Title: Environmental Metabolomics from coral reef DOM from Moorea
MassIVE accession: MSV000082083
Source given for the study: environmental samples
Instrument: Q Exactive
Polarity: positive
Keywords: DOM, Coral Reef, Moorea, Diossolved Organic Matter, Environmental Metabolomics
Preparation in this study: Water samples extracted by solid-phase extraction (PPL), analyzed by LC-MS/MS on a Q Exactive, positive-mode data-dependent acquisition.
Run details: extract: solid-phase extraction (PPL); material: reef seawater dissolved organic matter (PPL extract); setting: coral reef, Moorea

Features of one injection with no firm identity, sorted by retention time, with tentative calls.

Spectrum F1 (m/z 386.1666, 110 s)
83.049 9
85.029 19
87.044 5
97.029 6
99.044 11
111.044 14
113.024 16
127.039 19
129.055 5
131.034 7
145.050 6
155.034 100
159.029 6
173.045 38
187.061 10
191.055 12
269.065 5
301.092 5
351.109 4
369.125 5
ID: By mass alone: 173.045 C7H9O5+, 159.029 C6H7O5+, 155.034 C7H7O4+, 145.050 C6H9O4+, 131.034 C5H7O4+, 127.039 C6H7O3+, 113.024 C5H5O3+, 111.044 C6H7O2+, 99.044 C5H7O2+, 97.029 C5H5O2+, 87.044 C4H7O2+, 85.029 C4H5O2+, 83.049 C5H7O+.

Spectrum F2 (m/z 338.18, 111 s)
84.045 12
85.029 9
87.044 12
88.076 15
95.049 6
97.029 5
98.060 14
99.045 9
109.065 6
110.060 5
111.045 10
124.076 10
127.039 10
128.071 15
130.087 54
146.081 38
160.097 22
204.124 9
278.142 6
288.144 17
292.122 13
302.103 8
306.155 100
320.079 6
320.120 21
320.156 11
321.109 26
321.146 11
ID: By mass alone: 160.097 C7H14NO3+, 146.081 C6H12NO3+, 130.087 C6H12NO2+, 128.071 C6H10NO2+, 127.039 C6H7O3+, 124.076 C7H10NO+, 111.045 C6H7O2+, 110.060 C6H8NO+, 109.065 C7H9O+, 99.045 C5H7O2+, 98.060 C5H8NO+, 97.029 C5H5O2+, 95.049 C6H7O+, 88.076 C4H10NO+, 87.044 C4H7O2+, 85.029 C4H5O2+, 84.045 C4H6NO+.

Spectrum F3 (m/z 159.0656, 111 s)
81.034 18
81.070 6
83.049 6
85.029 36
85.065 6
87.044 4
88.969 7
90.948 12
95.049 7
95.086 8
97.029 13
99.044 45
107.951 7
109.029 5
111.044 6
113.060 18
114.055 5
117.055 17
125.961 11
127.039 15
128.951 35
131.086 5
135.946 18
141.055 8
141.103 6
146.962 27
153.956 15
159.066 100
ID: By mass alone: 141.055 C7H9O3+, 127.039 C6H7O3+, 117.055 C5H9O3+, 114.055 C5H8NO2+, 113.060 C6H9O2+, 111.044 C6H7O2+, 99.044 C5H7O2+, 97.029 C5H5O2+, 95.049 C6H7O+, 87.044 C4H7O2+, 85.065 C5H9O+, 85.029 C4H5O2+, 83.049 C5H7O+, 81.070 C6H9+, 81.034 C5H5O+.

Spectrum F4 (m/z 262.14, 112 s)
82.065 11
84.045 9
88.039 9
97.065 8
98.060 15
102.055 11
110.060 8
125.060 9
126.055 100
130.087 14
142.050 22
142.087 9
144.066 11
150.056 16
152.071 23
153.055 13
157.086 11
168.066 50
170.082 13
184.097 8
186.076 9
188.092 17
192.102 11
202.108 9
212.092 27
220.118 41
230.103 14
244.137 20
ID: By mass alone: 170.082 C8H12NO3+, 168.066 C8H10NO3+, 157.086 C8H13O3+, 153.055 C8H9O3+, 152.071 C8H10NO2+, 144.066 C6H10NO3+, 142.087 C7H12NO2+, 142.050 C6H8NO3+, 130.087 C6H12NO2+, 126.055 C6H8NO2+, 125.060 C7H9O2+, 110.060 C6H8NO+, 102.055 C4H8NO2+, 98.060 C5H8NO+, 97.065 C6H9O+, 88.039 C3H6NO2+, 84.045 C4H6NO+, 82.065 C5H8N+.

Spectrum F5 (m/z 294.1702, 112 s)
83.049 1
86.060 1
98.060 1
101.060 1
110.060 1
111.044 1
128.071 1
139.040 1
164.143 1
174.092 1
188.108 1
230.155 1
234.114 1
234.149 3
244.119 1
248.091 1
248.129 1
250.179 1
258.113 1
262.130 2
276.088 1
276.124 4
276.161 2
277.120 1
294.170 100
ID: By mass alone: 164.143 C11H18N+, 139.040 C7H7O3+, 128.071 C6H10NO2+, 111.044 C6H7O2+, 110.060 C6H8NO+, 101.060 C5H9O2+, 98.060 C5H8NO+, 86.060 C4H8NO+, 83.049 C5H7O+.

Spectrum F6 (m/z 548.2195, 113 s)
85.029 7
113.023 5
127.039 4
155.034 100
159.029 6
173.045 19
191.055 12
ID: By mass alone: 173.045 C7H9O5+, 159.029 C6H7O5+, 155.034 C7H7O4+, 85.029 C4H5O2+.

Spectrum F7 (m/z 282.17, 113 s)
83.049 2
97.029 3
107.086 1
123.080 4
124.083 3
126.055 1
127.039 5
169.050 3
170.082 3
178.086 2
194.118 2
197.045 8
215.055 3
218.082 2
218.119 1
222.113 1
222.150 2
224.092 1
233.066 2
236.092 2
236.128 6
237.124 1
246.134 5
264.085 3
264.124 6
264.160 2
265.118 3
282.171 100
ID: By mass alone: 170.082 C8H12NO3+, 169.050 C8H9O4+, 127.039 C6H7O3+, 126.055 C6H8NO2+, 107.086 C8H11+, 97.029 C5H5O2+, 83.049 C5H7O+.

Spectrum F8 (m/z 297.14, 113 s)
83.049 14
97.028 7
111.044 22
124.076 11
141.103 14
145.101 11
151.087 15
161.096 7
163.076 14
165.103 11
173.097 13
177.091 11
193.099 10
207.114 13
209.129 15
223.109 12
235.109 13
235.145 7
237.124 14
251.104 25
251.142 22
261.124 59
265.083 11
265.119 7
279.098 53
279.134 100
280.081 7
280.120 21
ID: Probably not a sample metabolite as such: calcium adduct ion, CaC9H27N3O3S+. Estimated probability 0.56.

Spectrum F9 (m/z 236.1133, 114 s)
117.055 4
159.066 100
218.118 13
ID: By mass alone: 159.066 C7H11O4+.

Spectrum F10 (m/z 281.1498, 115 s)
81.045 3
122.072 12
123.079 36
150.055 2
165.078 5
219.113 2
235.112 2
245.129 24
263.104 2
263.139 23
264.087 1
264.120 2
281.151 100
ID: By mass alone: 122.072 C6H8N3+, 81.045 C4H5N2+.

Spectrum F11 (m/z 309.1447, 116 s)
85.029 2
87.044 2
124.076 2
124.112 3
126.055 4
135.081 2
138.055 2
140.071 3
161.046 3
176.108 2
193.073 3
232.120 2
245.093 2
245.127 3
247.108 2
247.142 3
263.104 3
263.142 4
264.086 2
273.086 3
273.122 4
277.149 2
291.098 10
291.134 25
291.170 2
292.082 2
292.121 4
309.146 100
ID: By mass alone: 140.071 C7H10NO2+, 138.055 C7H8NO2+, 135.081 C9H11O+, 126.055 C6H8NO2+, 124.112 C8H14N+, 124.076 C7H10NO+, 87.044 C4H7O2+, 85.029 C4H5O2+.

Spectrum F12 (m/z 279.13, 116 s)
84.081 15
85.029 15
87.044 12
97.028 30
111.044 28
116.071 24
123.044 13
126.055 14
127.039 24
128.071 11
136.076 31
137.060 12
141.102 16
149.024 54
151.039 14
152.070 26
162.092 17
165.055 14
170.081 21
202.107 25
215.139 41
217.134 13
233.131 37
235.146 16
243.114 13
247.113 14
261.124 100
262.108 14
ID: By mass alone: 170.081 C8H12NO3+, 141.102 C7H13N2O+, 137.060 C8H9O2+, 136.076 C8H10NO+, 128.071 C6H10NO2+, 127.039 C6H7O3+, 126.055 C6H8NO2+, 123.044 C7H7O2+, 116.071 C5H10NO2+, 111.044 C6H7O2+, 97.028 C5H5O2+, 87.044 C4H7O2+, 85.029 C4H5O2+, 84.081 C5H10N+.

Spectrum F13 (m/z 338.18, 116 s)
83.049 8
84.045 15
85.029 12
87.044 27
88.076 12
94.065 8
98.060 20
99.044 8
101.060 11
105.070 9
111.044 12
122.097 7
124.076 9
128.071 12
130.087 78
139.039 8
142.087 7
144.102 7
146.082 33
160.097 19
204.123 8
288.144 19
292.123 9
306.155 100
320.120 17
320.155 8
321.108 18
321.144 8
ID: By mass alone: 160.097 C7H14NO3+, 146.082 C6H12NO3+, 144.102 C7H14NO2+, 142.087 C7H12NO2+, 139.039 C7H7O3+, 130.087 C6H12NO2+, 128.071 C6H10NO2+, 124.076 C7H10NO+, 122.097 C8H12N+, 111.044 C6H7O2+, 105.070 C8H9+, 101.060 C5H9O2+, 99.044 C5H7O2+, 98.060 C5H8NO+, 94.065 C6H8N+, 88.076 C4H10NO+, 87.044 C4H7O2+, 85.029 C4H5O2+, 84.045 C4H6NO+, 83.049 C5H7O+.

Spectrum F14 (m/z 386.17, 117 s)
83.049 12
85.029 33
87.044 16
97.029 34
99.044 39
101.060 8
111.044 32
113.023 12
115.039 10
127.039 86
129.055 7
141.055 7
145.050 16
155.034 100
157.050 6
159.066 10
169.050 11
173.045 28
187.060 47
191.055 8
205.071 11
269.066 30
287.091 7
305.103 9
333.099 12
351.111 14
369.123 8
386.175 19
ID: By mass alone: 173.045 C7H9O5+, 169.050 C8H9O4+, 157.050 C7H9O4+, 155.034 C7H7O4+, 145.050 C6H9O4+, 141.055 C7H9O3+, 129.055 C6H9O3+, 127.039 C6H7O3+, 115.039 C5H7O3+, 113.023 C5H5O3+, 111.044 C6H7O2+, 101.060 C5H9O2+, 99.044 C5H7O2+, 97.029 C5H5O2+, 87.044 C4H7O2+, 85.029 C4H5O2+, 83.049 C5H7O+.

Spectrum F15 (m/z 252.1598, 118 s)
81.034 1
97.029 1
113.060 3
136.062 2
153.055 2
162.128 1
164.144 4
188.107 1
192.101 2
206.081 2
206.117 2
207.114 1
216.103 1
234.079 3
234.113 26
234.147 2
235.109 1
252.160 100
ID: By mass alone: 164.144 C11H18N+, 162.128 C11H16N+, 153.055 C8H9O3+, 113.060 C6H9O2+, 81.034 C5H5O+.

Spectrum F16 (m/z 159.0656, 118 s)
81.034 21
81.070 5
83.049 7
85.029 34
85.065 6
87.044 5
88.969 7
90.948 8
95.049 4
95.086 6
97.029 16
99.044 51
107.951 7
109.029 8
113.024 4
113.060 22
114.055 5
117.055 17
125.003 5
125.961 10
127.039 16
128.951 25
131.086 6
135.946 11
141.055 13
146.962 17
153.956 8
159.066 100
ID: By mass alone: 141.055 C7H9O3+, 127.039 C6H7O3+, 117.055 C5H9O3+, 114.055 C5H8NO2+, 113.060 C6H9O2+, 113.024 C5H5O3+, 99.044 C5H7O2+, 97.029 C5H5O2+, 95.049 C6H7O+, 87.044 C4H7O2+, 85.065 C5H9O+, 85.029 C4H5O2+, 83.049 C5H7O+, 81.070 C6H9+, 81.034 C5H5O+.

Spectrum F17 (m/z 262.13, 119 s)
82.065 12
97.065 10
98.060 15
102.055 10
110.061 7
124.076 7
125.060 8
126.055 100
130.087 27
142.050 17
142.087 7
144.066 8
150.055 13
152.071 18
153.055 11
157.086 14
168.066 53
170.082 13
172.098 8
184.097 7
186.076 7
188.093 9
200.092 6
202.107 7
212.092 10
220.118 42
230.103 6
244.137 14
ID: By mass alone: 172.098 C8H14NO3+, 170.082 C8H12NO3+, 157.086 C8H13O3+, 144.066 C6H10NO3+, 142.087 C7H12NO2+, 142.050 C6H8NO3+, 130.087 C6H12NO2+, 126.055 C6H8NO2+, 125.060 C7H9O2+, 124.076 C7H10NO+, 110.061 C6H8NO+, 102.055 C4H8NO2+, 98.060 C5H8NO+, 97.065 C6H9O+, 82.065 C5H8N+.

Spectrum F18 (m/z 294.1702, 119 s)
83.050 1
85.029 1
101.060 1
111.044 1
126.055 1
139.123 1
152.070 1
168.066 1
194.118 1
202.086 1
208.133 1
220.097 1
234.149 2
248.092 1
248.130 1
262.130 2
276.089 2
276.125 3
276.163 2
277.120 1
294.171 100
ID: By mass alone: 168.066 C8H10NO3+, 152.070 C8H10NO2+, 139.123 C8H15N2+, 126.055 C6H8NO2+, 111.044 C6H7O2+, 101.060 C5H9O2+, 85.029 C4H5O2+, 83.050 C5H7O+.

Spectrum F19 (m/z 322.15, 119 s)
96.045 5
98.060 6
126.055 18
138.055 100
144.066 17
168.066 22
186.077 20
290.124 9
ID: By mass alone: 144.066 C6H10NO3+, 126.055 C6H8NO2+, 98.060 C5H8NO+.
